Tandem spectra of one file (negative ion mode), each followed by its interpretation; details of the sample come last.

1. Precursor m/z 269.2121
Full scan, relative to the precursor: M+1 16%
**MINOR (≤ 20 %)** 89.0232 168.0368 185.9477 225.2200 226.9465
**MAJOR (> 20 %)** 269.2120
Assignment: The ion is C16H29O3-. A better scan would help confirm this. Observed at 116 s. Collision energy 25.

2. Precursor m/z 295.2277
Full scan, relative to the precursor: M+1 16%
**MINOR (≤ 20 %)** 171.1031 [C9H15O3-] 277.2171 [C18H29O2-]
**MAJOR (> 20 %)** 295.2277 [C18H31O3- precursor]
Assignment: The ion is C18H31O3-. Class: Fatty Acyls. Confidence 0.99. Observed at 120 s. Collision energy 25.

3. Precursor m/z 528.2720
**MINOR (≤ 20 %)** 224.0689 [C7H15NO5P-] 242.0796 [C7H17NO6P-] 259.2430 [C19H31-]
**MAJOR (> 20 %)** 303.2328 [C20H31O2-]
Assignment: Ion C26H43NO8P-, likely [M-H]- of C26H44NO8P; structure open. Class: Glycerophospholipids. A better scan would help confirm this. Confidence 0.78. The spectrum may be mixed. Observed at 102 s. Collision energy 25.
Possible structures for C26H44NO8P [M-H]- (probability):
- CCCCCC=CCC=CCC=CCC=CCCCC(=O)OC(COC=O)COP(=O)(O)OCCN (in silico): 0.09
- CCCCCC=CCC=CCC=CCC=CCCCC(=O)OCC(COP(=O)(O)OCCN)OC=O (in silico): 0.04
- other: 0.87

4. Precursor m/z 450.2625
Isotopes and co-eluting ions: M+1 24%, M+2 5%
**MINOR (≤ 20 %)** 196.0374 [C5H11NO5P-] 214.0487
**MAJOR (> 20 %)** 253.2171 [C16H29O2-] 450.2627 [C21H41NO7P- precursor]
Assignment: A weak lead: LPE 16:1, C21H42NO7P, [M-H]-. Confidence 0.64. Observed at 103 s. Collision energy 25.

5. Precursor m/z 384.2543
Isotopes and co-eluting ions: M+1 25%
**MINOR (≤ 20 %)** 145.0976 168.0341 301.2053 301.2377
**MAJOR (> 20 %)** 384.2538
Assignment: The ion is C24H34NO3-. May be an in-source fragment. Observed at 111 s. Collision energy 25.

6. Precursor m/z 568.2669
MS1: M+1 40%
**MINOR (≤ 20 %)** 78.9579 171.0062 196.0378 214.0486 259.2431 [C19H31-] 280.2357 281.2389 282.2422 283.2435 301.2183 481.2372 508.3192 568.2734 [C28H43NO9P- precursor]
**MAJOR (> 20 %)** 152.9950 [C3H6O5P-] 303.2329 [C20H31O2-] 500.2788
Assignment: Probably LPS 22:6, C28H44NO9P, as [M-H]-. Confidence 0.72. Observed at 101 s. Collision energy 25.

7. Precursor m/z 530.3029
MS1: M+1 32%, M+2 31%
**MINOR (≤ 20 %)** 224.0688 242.0794 303.2322 304.2355 333.2704
**MAJOR (> 20 %)** 255.2326 [C16H31O2-] 305.2482 480.3096
Assignment: Probably LPC 16:0, C24H50NO7P, as [M+Cl]-. Confidence 0.86. Observed at 116 s. Collision energy 25.

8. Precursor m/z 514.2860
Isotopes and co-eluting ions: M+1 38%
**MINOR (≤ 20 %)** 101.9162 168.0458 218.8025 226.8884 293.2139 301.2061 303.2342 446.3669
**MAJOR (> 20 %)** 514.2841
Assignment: Best ion formula, uncertain: C26H44NO7S-. A better scan would help confirm this. Observed at 111 s. Collision energy 25.

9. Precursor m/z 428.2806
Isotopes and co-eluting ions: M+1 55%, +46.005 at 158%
**MINOR (≤ 20 %)** 168.0465 201.0235 230.0671 301.2296 375.7495
**MAJOR (> 20 %)** 384.2549 [C24H34NO3-] 428.2824 [C26H38NO4- precursor]
Assignment: [M-H]- of C26H39NO4; a weak lead is Antibiotic PF 1052, CCC(C)C1C(=O)C(=C(O)C2C3C(C)CC(C)CC3C=CC2C2(C)OC2C)C(=O)N1C or something close to it. Confidence 0.51. Observed at 109 s. Collision energy 25.
Possible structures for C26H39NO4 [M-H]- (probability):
- Antibiotic PF 1052, CCC(C)C1C(=O)C(=C(O)C2C3C(C)CC(C)CC3C=CC2C2(C)OC2C)C(=O)N1C: 0.51
- Trichobotrysin A, CCC(C)C1C(=O)C(=C(O)C2C3C(C)CCCC3C=C(C)C2C2(C)OC2C)C(=O)N1C: 0.06
- other: 0.43

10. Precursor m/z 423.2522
**MINOR (≤ 20 %)** 167.0112 [C4H8O5P-] 228.1105 251.2020 301.2163
**MAJOR (> 20 %)** 255.2329 [C16H31O2-] 423.2525 [C20H40O7P- precursor]
Assignment: [M-H]- of C20H41O7P; a weak lead is CCCCCCCCCCCCCCCC(=O)OCC(O)COP(=O)(O)OC or something close to it. Class: Glycerophospholipids. Confidence 0.54. Observed at 113 s. Collision energy 25.
Possible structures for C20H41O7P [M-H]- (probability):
- CCCCCCCCCCCCCCCC(=O)OCC(O)COP(=O)(O)OC: 0.54
- CCCCCCCCCCCCCCCC(=O)OC(CO)COP(=O)(O)OC (in silico): 0.04
- (2-methoxy-3-phosphonooxypropyl) hexadecanoate, CCCCCCCCCCCCCCCC(=O)OCC(COP(=O)(O)O)OC: 0.04
- other: 0.38

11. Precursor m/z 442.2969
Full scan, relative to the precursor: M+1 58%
**MINOR (≤ 20 %)** 107.0491 163.0388 290.2489 292.2632 301.2027 301.2427 336.2540 398.3066 [C26H40NO2-]
**MAJOR (> 20 %)** 180.0660 [C9H10NO3-] 442.2964 [C27H40NO4- precursor]
Assignment: Probably FA 18:2 amide of tyrosine, C27H41NO4, as [M-H]-. Confidence 0.70. Observed at 117 s. Collision energy 25.

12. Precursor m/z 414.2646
**MINOR (≤ 20 %)** 82.0291 [C4H4NO-] 215.1762 301.2057 301.2465 366.2461
**MAJOR (> 20 %)** 104.0343 [C3H6NO3-] 384.2548 [C24H34NO3-] 414.2661 [C25H36NO4- precursor]
Assignment: Best ion formula, uncertain: C25H36NO4-. A better scan would help confirm this. Confidence 0.85. Observed at 104 s. Collision energy 25.

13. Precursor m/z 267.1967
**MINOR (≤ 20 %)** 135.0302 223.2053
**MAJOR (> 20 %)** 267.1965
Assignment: Best ion formula, uncertain: C16H27O3-. A better scan would help confirm this. Observed at 99 s. Collision energy 25.

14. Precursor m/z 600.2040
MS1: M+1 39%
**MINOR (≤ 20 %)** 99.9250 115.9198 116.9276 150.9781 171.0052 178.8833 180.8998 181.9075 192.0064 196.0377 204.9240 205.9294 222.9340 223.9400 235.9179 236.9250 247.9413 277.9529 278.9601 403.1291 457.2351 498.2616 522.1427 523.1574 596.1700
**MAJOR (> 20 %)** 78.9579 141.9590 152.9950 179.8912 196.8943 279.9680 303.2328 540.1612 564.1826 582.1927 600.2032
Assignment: Losses from the precursor: H2O to 582.1927, 2 H2O to 564.1826. Observed at 100 s. Collision energy 25.

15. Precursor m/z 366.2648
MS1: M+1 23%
**MINOR (≤ 20 %)** 104.0343 [C3H6NO3-] 261.2226 [C18H29O-] 279.2330 290.2488 [C19H32NO-] 292.2641 [C19H34NO-] 318.2439 [C20H32NO2-]
**MAJOR (> 20 %)** 304.2645 [C20H34NO-] 336.2544 [C20H34NO3-] 366.2651 [C21H36NO4- precursor]
Assignment: A weak lead: FA 18:2 amide of serine, C21H37NO4, [M-H]-. Confidence 0.66. Observed at 110 s. Collision energy 25.

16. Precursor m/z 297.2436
**MINOR (≤ 20 %)** 93.9810 183.1386 [C11H19O2-] 218.2003 229.2429 253.2171 [C16H29O2-] 270.8426 279.2303
**MAJOR (> 20 %)** 297.2431 [C18H33O3- precursor]
Assignment: The ion is C18H33O3-. A better scan would help confirm this. Confidence 0.95. Observed at 100 s. Collision energy 25.

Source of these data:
Mass spectrometer: Thermo Q Exactive Plus Orbitrap
Sample: method: negative mode, reversed phase C18; run type: pooled QC; material: Liver; chromatography: Reversed phase; ACQUITY UPLC CSH C18 (100 x 2.1mm,1.7um)
Dataset: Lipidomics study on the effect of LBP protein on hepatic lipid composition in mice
